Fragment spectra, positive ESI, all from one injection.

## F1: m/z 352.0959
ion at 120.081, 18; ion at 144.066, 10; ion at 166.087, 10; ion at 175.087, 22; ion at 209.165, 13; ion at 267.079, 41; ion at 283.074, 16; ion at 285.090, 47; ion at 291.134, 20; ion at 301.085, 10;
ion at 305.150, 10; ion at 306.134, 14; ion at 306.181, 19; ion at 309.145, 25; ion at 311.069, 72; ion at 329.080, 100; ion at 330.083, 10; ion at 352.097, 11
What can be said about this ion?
Low-mass fragments fit 144.066 C6H10NO3+, 120.081 C8H10N+. Often a marker: 120.081 (phenylalanine immonium); isomers are possible. Retention 2.4 min.

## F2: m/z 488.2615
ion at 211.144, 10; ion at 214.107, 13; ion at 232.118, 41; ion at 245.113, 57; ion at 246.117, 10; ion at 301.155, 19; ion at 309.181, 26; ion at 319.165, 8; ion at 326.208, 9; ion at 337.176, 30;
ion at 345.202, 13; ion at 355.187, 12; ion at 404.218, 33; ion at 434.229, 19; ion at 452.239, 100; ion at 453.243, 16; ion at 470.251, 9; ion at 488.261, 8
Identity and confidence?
C22H38N3O9+; most likely C22H37N3O9 as [M+H]+. No structure assigned. Confidence 0.74. Retention 2.3 min.

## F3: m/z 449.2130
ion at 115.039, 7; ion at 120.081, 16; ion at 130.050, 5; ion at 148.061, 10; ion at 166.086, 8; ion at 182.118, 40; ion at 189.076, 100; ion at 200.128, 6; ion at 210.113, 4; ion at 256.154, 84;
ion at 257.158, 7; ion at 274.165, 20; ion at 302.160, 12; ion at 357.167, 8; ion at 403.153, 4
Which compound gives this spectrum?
Best ion formula, uncertain: C19H33N2O10+. Confidence 0.75. Retention 2.3 min.

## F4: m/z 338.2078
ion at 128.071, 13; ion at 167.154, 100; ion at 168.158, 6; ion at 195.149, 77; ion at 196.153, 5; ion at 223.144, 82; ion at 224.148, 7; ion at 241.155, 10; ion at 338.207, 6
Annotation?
C17H28N3O4+; most likely C17H27N3O4 as [M+H]+. No structure assigned. Likely class: Carboxylic acids and derivatives. Confidence 0.89. Retention 2.5 min.

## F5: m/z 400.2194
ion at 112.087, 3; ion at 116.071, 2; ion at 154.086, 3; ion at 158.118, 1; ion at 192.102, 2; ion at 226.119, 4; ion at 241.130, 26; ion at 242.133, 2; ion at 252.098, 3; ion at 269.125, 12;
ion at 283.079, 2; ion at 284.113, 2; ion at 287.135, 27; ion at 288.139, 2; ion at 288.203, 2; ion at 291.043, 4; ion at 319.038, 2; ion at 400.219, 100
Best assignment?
Best ion formula, uncertain: C17H30N5O6+. This ion alone may not settle the call. Confidence 0.73. Retention 2.1 min.

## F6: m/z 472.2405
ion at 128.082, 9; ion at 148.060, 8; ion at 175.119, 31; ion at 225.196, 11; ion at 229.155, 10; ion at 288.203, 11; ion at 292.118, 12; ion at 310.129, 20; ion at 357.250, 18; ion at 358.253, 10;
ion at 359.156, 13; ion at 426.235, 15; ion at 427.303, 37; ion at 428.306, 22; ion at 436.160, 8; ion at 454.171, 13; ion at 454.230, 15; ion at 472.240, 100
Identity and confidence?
Best ion formula, uncertain: C20H34N5O8+. This scan alone may not settle the call. Confidence 0.81. Retention 2.3 min.

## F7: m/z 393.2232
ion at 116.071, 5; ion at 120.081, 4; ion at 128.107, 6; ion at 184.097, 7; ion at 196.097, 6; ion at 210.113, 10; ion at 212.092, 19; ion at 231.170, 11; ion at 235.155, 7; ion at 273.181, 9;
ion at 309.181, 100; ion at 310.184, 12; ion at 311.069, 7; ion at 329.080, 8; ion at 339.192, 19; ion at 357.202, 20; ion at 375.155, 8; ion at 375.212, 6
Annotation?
Best ion formula, uncertain: C17H33N2O8+. Confidence 0.67. Retention 2.5 min.

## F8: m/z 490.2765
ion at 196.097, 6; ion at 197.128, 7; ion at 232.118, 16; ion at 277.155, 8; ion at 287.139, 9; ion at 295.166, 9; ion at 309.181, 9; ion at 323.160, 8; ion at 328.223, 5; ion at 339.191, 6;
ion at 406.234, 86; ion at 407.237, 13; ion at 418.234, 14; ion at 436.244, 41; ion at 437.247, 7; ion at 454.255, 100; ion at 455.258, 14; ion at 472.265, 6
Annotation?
Best ion formula, uncertain: C22H40N3O9+. This scan alone may not settle the call. Confidence 0.70. Retention 2.2 min.

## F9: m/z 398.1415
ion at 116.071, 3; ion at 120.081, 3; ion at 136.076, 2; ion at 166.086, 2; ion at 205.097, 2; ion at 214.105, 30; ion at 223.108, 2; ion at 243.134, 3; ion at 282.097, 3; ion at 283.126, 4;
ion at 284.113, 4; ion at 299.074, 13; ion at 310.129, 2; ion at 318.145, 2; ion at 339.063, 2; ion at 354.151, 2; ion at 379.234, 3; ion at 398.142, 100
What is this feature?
Best ion formula, uncertain: C16H25NNaO9+. This scan alone may not settle the call. Confidence 0.68. Retention 2.2 min.

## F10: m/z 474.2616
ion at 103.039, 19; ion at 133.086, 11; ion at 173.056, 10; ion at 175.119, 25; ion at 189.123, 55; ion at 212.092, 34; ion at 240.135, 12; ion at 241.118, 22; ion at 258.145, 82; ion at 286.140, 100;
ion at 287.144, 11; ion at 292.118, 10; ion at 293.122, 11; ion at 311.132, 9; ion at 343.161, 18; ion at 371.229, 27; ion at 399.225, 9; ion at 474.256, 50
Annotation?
Low-mass fragments fit 173.056 C6H9N2O4+, 133.086 C6H13O3+, 103.039 C4H7O3+. Retention 2.5 min.

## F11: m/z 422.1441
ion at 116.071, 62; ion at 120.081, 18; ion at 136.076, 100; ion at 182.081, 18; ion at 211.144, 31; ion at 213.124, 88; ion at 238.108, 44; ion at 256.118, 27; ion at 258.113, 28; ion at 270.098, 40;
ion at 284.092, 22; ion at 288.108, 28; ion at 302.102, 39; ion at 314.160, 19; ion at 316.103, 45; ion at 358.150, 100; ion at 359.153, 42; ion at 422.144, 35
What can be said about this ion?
Best ion formula, uncertain: C20H24NO9+. This ion alone may not settle the call. Confidence 0.84. Retention 2.3 min.

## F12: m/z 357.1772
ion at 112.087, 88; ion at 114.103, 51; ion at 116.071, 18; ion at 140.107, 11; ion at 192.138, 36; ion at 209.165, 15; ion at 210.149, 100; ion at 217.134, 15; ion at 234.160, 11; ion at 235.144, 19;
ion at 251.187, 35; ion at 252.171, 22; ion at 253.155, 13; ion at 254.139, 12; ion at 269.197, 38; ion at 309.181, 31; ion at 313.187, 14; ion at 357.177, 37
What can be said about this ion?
Best ion formula, uncertain: C15H25N4O6+. May be an in-source fragment. Confidence 0.54. Retention 2.5 min.

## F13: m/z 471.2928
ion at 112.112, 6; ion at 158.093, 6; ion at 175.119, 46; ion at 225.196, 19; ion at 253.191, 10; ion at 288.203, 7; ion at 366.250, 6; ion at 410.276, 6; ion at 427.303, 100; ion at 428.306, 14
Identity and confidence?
Ranked ion formulas (unconfirmed): C21H39N6O6+ 0.21. Losses from the precursor: CO2 to 427.303. Low-mass fragments fit 158.093 C6H12N3O2+, 112.112 C7H14N+. Retention 2.3 min.

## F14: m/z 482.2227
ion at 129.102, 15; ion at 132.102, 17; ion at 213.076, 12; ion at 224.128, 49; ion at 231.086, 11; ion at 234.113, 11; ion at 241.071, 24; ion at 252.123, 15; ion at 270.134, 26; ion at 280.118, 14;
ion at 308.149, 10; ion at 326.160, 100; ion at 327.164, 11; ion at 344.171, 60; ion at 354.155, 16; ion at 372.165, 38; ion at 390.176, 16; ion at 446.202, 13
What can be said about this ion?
Probably not a sample metabolite as such: calcium adduct ion, CaC15H39N4O9Na+. Confidence 0.61. Retention 2.4 min.

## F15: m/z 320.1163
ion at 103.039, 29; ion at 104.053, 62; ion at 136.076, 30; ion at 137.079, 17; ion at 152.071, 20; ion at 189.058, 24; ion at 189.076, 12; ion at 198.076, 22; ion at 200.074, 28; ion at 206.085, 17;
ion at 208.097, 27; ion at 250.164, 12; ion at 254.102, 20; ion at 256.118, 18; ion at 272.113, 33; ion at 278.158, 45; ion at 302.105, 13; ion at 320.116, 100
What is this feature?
Losses from the precursor: H2O to 302.105, CH4S to 272.113. Low-mass fragments fit 152.071 C8H10NO2+, 136.076 C8H10NO+, 103.039 C4H7O3+. Often a marker: 136.076 (tyrosine immonium); isomers are possible. Retention 2.2 min.

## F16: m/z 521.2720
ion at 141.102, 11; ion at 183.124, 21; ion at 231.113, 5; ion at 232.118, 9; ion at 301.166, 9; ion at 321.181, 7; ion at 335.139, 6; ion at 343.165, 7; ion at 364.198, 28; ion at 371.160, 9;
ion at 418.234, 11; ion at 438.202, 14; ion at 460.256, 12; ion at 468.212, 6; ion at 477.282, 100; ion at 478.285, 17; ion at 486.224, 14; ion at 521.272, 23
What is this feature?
Best ion formula, uncertain: C24H37N6O7+. Confidence 0.60. Retention 2.5 min.

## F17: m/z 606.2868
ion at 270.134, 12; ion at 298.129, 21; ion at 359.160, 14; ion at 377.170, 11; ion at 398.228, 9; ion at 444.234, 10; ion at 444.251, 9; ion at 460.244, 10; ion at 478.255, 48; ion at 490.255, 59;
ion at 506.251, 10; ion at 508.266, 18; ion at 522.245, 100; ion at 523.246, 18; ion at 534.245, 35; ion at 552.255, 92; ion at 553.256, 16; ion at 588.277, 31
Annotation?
Losses from the precursor: H2O to 588.277, 3 H2O to 552.255, C6H10O5 to 444.234. Retention 2.3 min.

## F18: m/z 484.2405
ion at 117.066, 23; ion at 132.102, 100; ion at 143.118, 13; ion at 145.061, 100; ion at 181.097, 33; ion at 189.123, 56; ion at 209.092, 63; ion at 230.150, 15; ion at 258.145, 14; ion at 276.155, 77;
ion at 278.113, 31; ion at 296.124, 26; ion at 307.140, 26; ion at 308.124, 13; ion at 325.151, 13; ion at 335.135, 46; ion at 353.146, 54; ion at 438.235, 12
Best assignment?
C21H34N5O8+; most likely C21H33N5O8 as [M+H]+. No structure assigned. Confidence 0.79. Retention 2.5 min.

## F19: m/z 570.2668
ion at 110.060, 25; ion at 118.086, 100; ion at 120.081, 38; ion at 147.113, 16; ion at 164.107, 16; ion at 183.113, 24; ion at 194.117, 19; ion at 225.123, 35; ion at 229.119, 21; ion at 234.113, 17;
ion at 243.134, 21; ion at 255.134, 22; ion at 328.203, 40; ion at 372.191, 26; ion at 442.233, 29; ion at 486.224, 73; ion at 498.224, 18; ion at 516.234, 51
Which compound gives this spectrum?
Ranked ion formulas (unconfirmed): C26H40N3O11+ 0.33. Losses from the precursor: 3 H2O to 516.234. Low-mass fragments fit 120.081 C8H10N+, 118.086 C5H12NO2+, 110.060 C6H8NO+. Often a marker: 120.081 (phenylalanine immonium); isomers are possible. Retention 2.2 min.

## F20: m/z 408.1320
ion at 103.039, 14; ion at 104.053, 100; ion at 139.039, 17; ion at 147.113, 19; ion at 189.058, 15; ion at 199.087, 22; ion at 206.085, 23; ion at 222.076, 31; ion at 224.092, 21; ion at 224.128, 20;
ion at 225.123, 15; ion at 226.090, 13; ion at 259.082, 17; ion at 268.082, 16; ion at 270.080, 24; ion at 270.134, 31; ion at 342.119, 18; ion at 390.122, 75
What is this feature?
Probably not a sample metabolite as such: calcium adduct ion, CaC16H24N4O6+. Confidence 0.57. Retention 2.3 min.

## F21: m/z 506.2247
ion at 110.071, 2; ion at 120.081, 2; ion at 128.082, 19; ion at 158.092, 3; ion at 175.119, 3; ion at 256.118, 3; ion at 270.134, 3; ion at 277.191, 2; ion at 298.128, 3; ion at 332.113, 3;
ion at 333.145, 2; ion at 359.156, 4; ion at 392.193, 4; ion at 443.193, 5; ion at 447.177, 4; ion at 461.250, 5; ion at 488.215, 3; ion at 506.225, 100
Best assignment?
C23H32N5O8+; most likely C23H31N5O8 as [M+H]+. No structure assigned. Confidence 0.88. Retention 2.4 min.

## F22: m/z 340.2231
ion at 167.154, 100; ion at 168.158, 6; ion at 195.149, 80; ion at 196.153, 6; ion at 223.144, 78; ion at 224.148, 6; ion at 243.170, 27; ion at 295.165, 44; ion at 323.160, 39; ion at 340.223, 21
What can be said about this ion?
Best ion formula, uncertain: C17H30N3O4+. Confidence 0.78. Retention 2.2 min.

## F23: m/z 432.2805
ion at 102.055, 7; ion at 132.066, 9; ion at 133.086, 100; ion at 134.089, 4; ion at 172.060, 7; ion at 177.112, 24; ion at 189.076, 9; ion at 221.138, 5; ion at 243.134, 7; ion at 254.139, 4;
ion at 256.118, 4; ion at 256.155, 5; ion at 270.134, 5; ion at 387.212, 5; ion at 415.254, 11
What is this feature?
[M+NH4]+ of C18H38O10; probably Nonaethylene glycol, OCCOCCOCCOCCOCCOCCOCCOCCOCCO or a near isomer. Likely class: Organooxygen compounds. Confidence 0.78. Retention 2.4 min.
Ranked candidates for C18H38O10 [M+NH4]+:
- Nonaethylene glycol, OCCOCCOCCOCCOCCOCCOCCOCCOCCO (0.35)
- none of these (0.65)

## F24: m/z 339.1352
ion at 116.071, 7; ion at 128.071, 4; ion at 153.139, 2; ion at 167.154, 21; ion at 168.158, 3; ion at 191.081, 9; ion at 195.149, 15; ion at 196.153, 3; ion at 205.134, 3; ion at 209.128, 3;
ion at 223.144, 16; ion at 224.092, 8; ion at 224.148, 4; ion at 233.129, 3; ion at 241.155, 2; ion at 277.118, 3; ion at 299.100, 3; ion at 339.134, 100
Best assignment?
Ranked ion formulas (unconfirmed): C14H24N2NaO4S+ 0.23. Low-mass fragments fit 153.139 C9H17N2+, 128.071 C6H10NO2+, 116.071 C5H10NO2+. Retention 2.6 min.

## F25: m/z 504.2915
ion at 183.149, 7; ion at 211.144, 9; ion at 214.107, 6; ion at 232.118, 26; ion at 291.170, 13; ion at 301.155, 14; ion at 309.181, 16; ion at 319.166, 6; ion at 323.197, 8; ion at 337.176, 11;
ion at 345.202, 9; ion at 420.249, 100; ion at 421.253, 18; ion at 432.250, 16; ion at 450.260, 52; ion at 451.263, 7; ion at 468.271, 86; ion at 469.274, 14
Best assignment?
Losses from the precursor: 2 H2O to 468.271, 3 H2O to 450.260. Retention 2.5 min.

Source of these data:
Organism or sample type: Streptomyces atratus
Acquired on: Q Exactive
Run details: material: culture supernatant; medium: R2A; strain: Streptomyces atratus; extract: methanol-water (1:1); method: C18 reverse phase, positive mode, Q Exactive
Title: Populus trees 153 microbial isolates
